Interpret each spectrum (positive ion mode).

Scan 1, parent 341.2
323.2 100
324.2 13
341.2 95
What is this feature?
Ion C20H30NaO3+, likely [M+Na]+ of C20H30O3; structure open. tR 230 s.
Ranked candidates for C20H30O3 [M+Na]+: 12-Hydroxyabietic acid, CC(C)C1=CC2=CCC3C(C)(C(=O)O)CCCC3(C)C2CC1O (0.06) | (Ent-7alpha)-7-Hydroxy-8(14),15-pimaradien-19-oic acid, C=CC1(C)C=C2C(O)CC3C(C)(C(=O)O)CCCC3(C)C2CC1 (0.06) | other (0.88)

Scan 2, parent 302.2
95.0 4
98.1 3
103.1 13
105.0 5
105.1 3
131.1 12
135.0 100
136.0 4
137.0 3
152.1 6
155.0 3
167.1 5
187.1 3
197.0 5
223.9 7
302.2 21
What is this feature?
Best ion formula, uncertain: C18H24NO3+. tR 215 s.

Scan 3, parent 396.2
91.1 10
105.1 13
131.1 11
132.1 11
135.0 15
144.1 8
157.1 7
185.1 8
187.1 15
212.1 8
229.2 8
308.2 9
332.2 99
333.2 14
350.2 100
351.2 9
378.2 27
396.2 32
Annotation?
Best ion formula, uncertain: C24H30NO4+. tR 190 s.

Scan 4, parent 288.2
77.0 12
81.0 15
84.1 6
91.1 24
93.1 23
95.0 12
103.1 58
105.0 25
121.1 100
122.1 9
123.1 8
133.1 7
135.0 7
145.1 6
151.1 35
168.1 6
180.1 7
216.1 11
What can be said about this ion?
Best ion formula, uncertain: C18H26NO2+. tR 213 s.

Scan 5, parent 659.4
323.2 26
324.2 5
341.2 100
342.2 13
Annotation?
Best ion formula, uncertain: C40H60NaO6+. tR 232 s.

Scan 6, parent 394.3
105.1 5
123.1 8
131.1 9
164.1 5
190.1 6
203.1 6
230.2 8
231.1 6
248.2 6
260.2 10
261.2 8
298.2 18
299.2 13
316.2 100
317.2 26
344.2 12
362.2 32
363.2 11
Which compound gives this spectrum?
Best ion formula, uncertain: C22H36NO5+. tR 198 s.

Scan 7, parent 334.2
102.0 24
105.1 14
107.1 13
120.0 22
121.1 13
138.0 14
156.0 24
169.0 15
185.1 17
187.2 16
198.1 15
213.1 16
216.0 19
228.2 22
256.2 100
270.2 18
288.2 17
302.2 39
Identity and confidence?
Best ion formula, uncertain: C19H28NO4+. tR 192 s.

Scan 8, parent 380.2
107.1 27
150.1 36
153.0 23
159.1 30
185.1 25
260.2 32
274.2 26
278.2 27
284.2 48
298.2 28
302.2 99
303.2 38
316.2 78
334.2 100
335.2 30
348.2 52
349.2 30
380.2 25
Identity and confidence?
Best ion formula, uncertain: C21H34NO5+. This ion alone may not settle the call. tR 189 s.

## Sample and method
Instrument: Maxis II HD Bruker q-TOF
This injection: run type: standard
Dataset: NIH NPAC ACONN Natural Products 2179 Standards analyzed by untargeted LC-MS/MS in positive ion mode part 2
